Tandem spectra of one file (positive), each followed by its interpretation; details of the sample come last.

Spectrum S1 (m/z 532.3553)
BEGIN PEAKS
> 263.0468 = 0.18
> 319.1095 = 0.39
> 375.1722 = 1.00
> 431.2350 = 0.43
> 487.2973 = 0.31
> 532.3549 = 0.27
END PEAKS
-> Losses from the precursor: C2H7N to 487.2973. Candidate ion formulas, none certain: C31H51NO4P+ (100% of fragment height). tR 328 s.

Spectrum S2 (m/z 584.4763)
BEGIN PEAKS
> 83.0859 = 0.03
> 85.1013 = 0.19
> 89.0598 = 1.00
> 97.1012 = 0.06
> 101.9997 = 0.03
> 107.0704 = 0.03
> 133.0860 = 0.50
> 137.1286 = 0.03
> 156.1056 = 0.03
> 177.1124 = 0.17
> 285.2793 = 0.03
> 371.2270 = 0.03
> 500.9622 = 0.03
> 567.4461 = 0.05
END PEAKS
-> Low-mass fragments fit 133.0860 C6H13O3+, 89.0598 C4H9O2+, 85.1013 C6H13+. tR 341 s.

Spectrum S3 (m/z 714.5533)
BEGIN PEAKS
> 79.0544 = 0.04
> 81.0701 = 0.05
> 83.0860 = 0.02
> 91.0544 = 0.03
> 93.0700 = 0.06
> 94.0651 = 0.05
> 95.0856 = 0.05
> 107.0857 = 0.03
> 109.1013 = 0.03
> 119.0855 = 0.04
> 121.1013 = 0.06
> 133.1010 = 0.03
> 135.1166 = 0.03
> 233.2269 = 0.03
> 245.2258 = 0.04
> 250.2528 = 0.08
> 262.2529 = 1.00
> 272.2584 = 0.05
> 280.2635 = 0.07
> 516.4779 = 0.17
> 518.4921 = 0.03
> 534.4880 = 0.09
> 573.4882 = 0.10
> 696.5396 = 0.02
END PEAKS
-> A weak lead: HexCer 34:2;O3, C40H75NO9, [M+H]+. Confidence 0.63. tR 377 s.

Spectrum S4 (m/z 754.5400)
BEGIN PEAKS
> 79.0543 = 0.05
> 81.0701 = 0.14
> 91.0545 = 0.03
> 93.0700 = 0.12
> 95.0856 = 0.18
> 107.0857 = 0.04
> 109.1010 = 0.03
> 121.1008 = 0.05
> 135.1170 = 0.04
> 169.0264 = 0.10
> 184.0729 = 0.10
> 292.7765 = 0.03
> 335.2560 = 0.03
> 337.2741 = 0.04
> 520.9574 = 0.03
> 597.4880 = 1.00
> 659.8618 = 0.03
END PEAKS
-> Likely the lipid PA 39:5 (C42H73O8P, [M+NH4]+). Confidence 0.81. tR 357 s.

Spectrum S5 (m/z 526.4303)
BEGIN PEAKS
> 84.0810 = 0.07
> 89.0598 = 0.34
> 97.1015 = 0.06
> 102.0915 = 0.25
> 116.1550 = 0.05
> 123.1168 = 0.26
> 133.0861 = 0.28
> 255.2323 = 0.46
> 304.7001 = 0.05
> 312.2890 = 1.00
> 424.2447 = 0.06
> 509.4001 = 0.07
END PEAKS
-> Tentative composition C27H60NO8+. This scan alone may not settle the call. Confidence 0.85. tR 335 s.

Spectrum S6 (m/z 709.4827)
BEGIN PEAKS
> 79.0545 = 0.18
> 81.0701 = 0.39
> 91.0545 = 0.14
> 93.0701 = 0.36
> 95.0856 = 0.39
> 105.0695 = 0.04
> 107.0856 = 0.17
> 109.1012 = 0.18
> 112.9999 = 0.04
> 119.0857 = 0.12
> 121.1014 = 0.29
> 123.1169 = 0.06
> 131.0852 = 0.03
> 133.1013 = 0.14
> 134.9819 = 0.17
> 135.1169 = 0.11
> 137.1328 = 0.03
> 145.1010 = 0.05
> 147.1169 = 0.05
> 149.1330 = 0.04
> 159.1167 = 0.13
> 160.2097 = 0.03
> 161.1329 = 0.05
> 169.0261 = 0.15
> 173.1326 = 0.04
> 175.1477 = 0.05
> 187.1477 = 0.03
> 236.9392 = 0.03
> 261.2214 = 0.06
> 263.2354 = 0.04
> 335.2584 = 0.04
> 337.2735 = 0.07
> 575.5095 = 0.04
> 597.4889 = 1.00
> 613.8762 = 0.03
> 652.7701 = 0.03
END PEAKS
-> [M+H]+ of C40H69O8P; a weak lead is CCC=CCC=CCC=CCCCCCCCC(=O)OC(COC(=O)CCCCCCCC=CCC=CCCCCC)COP(=O)(O)OC or something close to it. Class: Glycerophospholipids. Confidence 0.56. tR 335 s.
Chance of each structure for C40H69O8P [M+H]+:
  CCC=CCC=CCC=CCCCCCCCC(=O)OC(COC(=O)CCCCCCCC=CCC=CCCCCC)COP(=O)(O)OC (56%)
  something else (44%)

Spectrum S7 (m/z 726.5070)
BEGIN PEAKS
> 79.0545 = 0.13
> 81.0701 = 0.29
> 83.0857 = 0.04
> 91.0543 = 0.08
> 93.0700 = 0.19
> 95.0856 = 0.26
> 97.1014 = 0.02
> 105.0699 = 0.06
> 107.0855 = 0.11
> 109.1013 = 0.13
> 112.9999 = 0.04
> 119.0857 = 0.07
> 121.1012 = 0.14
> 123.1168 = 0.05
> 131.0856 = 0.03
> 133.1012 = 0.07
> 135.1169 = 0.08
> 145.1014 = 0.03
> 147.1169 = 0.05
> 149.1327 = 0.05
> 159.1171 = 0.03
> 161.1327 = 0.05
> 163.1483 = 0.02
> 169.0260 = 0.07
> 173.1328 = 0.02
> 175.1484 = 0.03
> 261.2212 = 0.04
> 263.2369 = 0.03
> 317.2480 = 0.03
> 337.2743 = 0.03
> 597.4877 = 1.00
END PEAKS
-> [M+NH4]+ of C40H69O8P; a weak lead is CCC=CCC=CCC=CCCCCCCCC(=O)OC(COC(=O)CCCCCCCC=CCC=CCCCCC)COP(=O)(O)OC or something close to it. Class: Glycerophospholipids. Confidence 0.66. tR 334 s.
Chance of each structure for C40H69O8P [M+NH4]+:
  CCC=CCC=CCC=CCCCCCCCC(=O)OC(COC(=O)CCCCCCCC=CCC=CCCCCC)COP(=O)(O)OC (66%)
  CCC=CCC=CCC=CCCCCCCCCCC(=O)OC(COC(=O)CCCCCCCC=CCC=CCCC)COP(=O)(O)OC (4%)
  something else (30%)

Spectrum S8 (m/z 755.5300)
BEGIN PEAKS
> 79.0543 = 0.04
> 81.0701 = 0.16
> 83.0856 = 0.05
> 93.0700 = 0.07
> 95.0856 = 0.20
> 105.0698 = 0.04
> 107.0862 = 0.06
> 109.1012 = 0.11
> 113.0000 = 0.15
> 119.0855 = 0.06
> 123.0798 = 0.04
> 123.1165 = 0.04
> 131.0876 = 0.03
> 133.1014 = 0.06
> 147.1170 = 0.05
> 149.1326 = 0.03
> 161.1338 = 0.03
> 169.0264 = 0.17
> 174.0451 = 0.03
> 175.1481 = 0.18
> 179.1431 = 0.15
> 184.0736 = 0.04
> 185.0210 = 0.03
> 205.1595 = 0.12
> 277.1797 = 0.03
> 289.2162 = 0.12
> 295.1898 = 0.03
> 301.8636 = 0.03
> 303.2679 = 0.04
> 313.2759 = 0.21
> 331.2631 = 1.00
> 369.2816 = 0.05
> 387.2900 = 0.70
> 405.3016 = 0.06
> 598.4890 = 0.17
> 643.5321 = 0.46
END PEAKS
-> Low-mass fragments fit 109.1012 C8H13+, 95.0856 C7H11+, 81.0701 C6H9+. tR 370 s.

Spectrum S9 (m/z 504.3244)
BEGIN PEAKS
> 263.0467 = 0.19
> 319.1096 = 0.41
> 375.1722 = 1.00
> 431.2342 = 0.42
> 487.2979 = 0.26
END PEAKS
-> Losses from the precursor: NH3 to 487.2979. [M+NH4]+ of C29H43O4P; best candidate, uncertain: CC(C)(C)c1cc2c(c(C(C)(C)C)c1)OP(=O)(O)Oc1c(cc(C(C)(C)C)cc1C(C)(C)C)C2. Confidence 0.63. tR 333 s.
Chance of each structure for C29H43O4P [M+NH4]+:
  CC(C)(C)c1cc2c(c(C(C)(C)C)c1)OP(=O)(O)Oc1c(cc(C(C)(C)C)cc1C(C)(C)C)C2 (63%)
  something else (37%)

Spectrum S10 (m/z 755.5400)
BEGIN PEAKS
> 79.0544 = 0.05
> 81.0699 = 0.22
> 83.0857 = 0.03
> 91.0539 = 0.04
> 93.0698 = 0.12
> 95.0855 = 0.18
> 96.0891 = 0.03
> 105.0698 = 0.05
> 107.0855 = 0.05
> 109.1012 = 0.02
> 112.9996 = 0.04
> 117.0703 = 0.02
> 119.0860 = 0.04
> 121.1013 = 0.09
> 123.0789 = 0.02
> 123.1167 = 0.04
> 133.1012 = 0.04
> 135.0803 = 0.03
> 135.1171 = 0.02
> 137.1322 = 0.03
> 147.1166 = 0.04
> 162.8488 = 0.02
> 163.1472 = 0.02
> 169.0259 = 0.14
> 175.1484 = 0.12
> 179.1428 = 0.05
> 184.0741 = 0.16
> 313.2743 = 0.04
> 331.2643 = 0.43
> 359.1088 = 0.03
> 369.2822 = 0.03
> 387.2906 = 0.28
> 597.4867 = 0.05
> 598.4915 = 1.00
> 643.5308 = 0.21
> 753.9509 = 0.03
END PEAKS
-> Tentative composition C42H77NO8P+. What was isolated is the M+1 isotope of that ion. Confidence 0.62. tR 342 s.

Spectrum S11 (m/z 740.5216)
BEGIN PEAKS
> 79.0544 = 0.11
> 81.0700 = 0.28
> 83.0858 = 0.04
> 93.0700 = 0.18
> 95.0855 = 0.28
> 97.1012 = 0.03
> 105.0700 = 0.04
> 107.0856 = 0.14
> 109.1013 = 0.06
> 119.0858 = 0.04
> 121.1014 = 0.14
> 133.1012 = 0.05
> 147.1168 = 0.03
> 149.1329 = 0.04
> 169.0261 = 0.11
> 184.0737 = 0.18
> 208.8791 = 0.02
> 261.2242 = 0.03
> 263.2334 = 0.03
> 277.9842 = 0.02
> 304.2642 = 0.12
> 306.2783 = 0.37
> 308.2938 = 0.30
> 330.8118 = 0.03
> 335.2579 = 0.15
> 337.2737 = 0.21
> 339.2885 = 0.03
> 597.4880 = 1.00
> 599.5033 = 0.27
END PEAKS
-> Losses from the precursor: C2H8NO4P to 599.5033. Tentative composition C41H75NO8P+. Class: Glycerophospholipids. Confidence 0.76. tR 341 s.

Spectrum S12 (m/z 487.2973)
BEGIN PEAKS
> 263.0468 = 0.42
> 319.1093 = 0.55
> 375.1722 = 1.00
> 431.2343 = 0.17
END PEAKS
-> Losses from the precursor: C4H8 to 431.2343. [M+H]+ of C29H43O4P; best candidate, uncertain: CC(C)(C)c1cc2c(c(C(C)(C)C)c1)OP(=O)(O)Oc1c(cc(C(C)(C)C)cc1C(C)(C)C)C2. Class: Organic phosphoric acids and derivatives. Confidence 0.54. tR 328 s.
Chance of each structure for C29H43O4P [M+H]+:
  CC(C)(C)c1cc2c(c(C(C)(C)C)c1)OP(=O)(O)Oc1c(cc(C(C)(C)C)cc1C(C)(C)C)C2 (54%)
  CC(C)(C)c1ccc2c(C(C)(C)C)c1Cc1c(C(C)(C)C)ccc(c1C(C)(C)C)OP(=O)(O)O2 (4%)
  COP1(=O)Oc2c(cc(C(C)(C)C)cc2C(C)(C)C)-c2cc(C(C)(C)C)cc(C(C)(C)C)c2O1 (4%)
  CC(C)(C)c1cc2c(c(C(C)(C)C)c1)Cc1c(cc(C(C)(C)C)cc1C(C)(C)C)OP(=O)(O)O2 (4%)
  something else (34%)

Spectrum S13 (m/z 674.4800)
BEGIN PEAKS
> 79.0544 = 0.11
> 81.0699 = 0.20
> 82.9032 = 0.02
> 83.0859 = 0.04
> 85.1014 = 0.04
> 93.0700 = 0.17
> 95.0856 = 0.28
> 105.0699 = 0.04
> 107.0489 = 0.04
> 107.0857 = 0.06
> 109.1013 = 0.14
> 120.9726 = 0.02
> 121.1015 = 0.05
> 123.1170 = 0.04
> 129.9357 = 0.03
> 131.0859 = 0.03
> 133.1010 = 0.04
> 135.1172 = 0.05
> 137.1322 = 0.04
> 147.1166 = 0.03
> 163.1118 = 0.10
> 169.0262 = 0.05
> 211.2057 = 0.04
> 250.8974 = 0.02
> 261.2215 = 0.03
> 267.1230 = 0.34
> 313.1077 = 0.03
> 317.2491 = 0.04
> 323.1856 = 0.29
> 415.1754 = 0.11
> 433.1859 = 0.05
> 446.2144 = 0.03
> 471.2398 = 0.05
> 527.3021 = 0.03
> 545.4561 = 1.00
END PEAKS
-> Low-mass fragments fit 95.0856 C7H11+, 93.0700 C7H9+, 81.0699 C6H9+. Candidate ion formulas, none certain: C43H64NO5+ (86% of fragment height). tR 335 s.

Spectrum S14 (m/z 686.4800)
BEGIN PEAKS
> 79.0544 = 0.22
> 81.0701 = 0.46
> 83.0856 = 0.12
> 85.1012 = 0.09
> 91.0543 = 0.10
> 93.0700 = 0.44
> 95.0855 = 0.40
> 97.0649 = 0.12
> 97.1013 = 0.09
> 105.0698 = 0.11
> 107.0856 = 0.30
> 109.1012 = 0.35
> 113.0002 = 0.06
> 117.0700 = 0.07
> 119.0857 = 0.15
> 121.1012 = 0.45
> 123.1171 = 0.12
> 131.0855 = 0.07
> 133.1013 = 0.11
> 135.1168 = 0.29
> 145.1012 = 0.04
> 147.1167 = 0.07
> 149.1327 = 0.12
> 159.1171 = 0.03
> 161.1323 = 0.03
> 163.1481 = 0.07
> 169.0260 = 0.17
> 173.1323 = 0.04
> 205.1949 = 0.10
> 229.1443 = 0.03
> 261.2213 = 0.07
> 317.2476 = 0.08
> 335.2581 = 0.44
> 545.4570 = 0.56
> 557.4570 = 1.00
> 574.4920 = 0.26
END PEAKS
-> Low-mass fragments fit 121.1012 C9H13+, 93.0700 C7H9+, 81.0701 C6H9+. Candidate ion formulas, none certain: C44H64NO5+ (91% of fragment height). tR 326 s.

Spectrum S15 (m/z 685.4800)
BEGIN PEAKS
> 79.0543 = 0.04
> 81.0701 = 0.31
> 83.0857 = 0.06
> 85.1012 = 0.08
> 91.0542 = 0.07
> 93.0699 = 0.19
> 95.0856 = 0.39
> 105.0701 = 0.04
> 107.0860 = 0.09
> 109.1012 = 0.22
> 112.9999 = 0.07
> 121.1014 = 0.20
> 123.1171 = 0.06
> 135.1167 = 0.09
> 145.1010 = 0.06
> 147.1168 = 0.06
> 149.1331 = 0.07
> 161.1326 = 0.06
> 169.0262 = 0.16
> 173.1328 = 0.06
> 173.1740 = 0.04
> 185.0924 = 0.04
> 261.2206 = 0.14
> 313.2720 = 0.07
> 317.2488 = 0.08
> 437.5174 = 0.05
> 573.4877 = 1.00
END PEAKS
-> [M+H]+ of C38H69O8P; a weak lead is CCC=CCC=CCC=CCCCCCCCC(=O)OC(COC(=O)CCCCCCCCCCCCCCC)COP(=O)(O)OC or something close to it. Class: Glycerophospholipids. Confidence 0.56. tR 340 s.
Chance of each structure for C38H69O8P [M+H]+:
  CCC=CCC=CCC=CCCCCCCCC(=O)OC(COC(=O)CCCCCCCCCCCCCCC)COP(=O)(O)OC (56%)
  CCC=CCC=CCC=CCCCCCCCC(=O)OCC(COP(=O)(O)OC)OC(=O)CCCCCCCCCCCCCCC (in silico) (5%)
  something else (39%)

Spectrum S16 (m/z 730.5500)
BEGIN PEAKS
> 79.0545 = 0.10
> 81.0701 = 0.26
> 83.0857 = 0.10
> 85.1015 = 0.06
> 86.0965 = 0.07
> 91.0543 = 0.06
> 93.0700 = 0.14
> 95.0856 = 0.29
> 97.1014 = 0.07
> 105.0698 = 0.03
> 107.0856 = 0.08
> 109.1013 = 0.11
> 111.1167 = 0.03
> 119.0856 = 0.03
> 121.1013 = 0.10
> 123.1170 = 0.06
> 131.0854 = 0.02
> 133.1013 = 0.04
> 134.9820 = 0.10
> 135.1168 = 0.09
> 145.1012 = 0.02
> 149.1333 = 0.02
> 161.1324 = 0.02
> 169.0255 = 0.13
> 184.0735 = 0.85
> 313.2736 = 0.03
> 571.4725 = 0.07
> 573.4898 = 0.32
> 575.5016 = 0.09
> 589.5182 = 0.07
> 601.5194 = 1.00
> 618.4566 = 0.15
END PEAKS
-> Low-mass fragments fit 95.0856 C7H11+, 93.0700 C7H9+, 81.0701 C6H9+. tR 329 s.

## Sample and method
Sample origin: Cucumis melo
Mass spectrometer: Q Exactive
Preparation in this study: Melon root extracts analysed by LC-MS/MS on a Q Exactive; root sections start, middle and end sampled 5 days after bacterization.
Sample: time: 5 days; treatment: Pseudomonas 1606 plus Bacillus FZB42; material: root, end section
Dataset: bacterized roots
MassIVE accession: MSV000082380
